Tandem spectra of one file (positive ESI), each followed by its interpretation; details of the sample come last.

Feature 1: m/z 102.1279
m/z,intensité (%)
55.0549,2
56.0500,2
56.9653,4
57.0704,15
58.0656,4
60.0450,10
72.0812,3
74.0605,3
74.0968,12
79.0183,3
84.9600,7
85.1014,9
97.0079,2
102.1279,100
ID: [M+H]+ of C6H15N, probably Triethylamine, CCN(CC)CC. Class: Organonitrogen compounds. (p = 0.71). Retention 1.1 min.
Fragment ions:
- 102.1279 precursor
- 85.1014 C6H13+
- 74.0968 C4H12N+
- 72.0812 C4H10N+
- 58.0656 C3H8N+
- 57.0704 C4H9+
- 55.0549 C4H7+
Structure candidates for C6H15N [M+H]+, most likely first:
- Triethylamine, CCN(CC)CC 71%
- other 29%

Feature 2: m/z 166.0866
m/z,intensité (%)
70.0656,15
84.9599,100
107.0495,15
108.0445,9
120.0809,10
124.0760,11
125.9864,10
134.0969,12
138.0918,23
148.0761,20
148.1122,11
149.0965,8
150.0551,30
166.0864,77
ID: Likely formula C9H11NO2 ([M+H]+, ion C9H12NO2+). (p = 0.78). Retention 1.1 min.
Fragment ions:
- 166.0864 precursor
- 150.0551 C8H8NO2+
- 148.0761 C9H10NO+
- 138.0918 C8H12NO+
- 124.0760 C7H10NO+
- 120.0809 C8H10N+
- 108.0445 C6H6NO+
- 107.0495 C7H7O+
- 70.0656 C4H8N+
Structure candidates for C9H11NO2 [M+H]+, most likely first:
- O=C1CCC2=C(CCCC2=O)N1 38%
- 1,3,4,4a,5,6-hexahydroquinoline-2,7-dione, O=C1C=C2NC(=O)CCC2CC1 3%
- other 59%

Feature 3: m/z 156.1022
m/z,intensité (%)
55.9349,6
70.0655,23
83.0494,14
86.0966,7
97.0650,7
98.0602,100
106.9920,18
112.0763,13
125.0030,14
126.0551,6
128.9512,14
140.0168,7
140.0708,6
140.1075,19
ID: Likely formula C8H13NO2 ([M+H]+, ion C8H14NO2+). (p = 0.85). Retention 1.1 min.
Fragment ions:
- 140.0708 C7H10NO2+
- 126.0551 C6H8NO2+
- 112.0763 C6H10NO+
- 98.0602 C5H8NO+
- 97.0650 C6H9O+
- 86.0966 C5H12N+
- 83.0494 C5H7O+
- 70.0655 C4H8N+

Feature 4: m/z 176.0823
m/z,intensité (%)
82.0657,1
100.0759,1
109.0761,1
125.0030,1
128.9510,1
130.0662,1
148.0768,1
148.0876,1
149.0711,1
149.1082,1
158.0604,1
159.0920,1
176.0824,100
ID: Ion formula probably C9H10N3O+. This scan alone may not settle the call. Retention 1.1 min.

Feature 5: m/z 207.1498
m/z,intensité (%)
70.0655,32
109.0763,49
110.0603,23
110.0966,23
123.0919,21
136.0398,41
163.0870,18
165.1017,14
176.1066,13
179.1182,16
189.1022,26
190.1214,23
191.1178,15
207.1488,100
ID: Likely formula C12H18N2O ([M+H]+, ion C12H19N2O+). (p = 0.81). Retention 1.1 min.
Fragment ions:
- 207.1488 precursor
- 191.1178 C11H15N2O+
- 179.1182 C10H15N2O+
- 176.1066 C11H14NO+
- 165.1017 C9H13N2O+
- 163.0870 C9H11N2O+
- 123.0919 C7H11N2+
- 110.0966 C7H12N+
- 110.0603 C6H8NO+
- 109.0763 C6H9N2+
- 70.0655 C4H8N+

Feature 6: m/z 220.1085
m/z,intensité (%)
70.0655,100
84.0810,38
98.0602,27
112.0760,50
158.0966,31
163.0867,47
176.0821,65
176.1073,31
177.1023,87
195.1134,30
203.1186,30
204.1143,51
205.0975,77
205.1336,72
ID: Ion formula probably C11H14N3O2+. This scan alone may not settle the call. (p = 0.80). Retention 1.1 min.
Fragment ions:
- 177.1023 C10H13N2O+
- 176.0821 C9H10N3O+
- 163.0867 C9H11N2O+
- 112.0760 C6H10NO+
- 98.0602 C5H8NO+
- 84.0810 C5H10N+
- 70.0655 C4H8N+

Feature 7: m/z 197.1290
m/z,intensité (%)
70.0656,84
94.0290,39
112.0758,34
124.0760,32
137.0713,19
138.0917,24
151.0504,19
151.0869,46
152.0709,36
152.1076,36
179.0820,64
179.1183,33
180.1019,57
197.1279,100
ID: Likely formula C10H16N2O2 ([M+H]+, ion C10H17N2O2+). (p = 0.85). Retention 1.1 min.
Fragment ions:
- 197.1279 precursor
- 180.1019 C10H14NO2+
- 179.1183 C10H15N2O+
- 152.1076 C9H14NO+
- 152.0709 C8H10NO2+
- 151.0869 C8H11N2O+
- 138.0917 C8H12NO+
- 137.0713 C7H9N2O+
- 124.0760 C7H10NO+
- 112.0758 C6H10NO+
- 94.0290 C5H4NO+
- 70.0656 C4H8N+

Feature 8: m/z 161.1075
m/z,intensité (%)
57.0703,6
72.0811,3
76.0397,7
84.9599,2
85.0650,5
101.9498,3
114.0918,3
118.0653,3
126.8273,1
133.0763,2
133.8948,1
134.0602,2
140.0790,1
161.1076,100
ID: Likely formula C10H12N2 ([M+H]+, ion C10H13N2+). Retention 1.1 min.

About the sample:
Source: Homo sapiens
Acquired on: Q Exactive
Treatment: hydrogen peroxide bleaching
Material: tooth crown (enamel and dentin)
Method: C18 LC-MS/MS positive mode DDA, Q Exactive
Project: phase 3 300 human teeth samples
MassIVE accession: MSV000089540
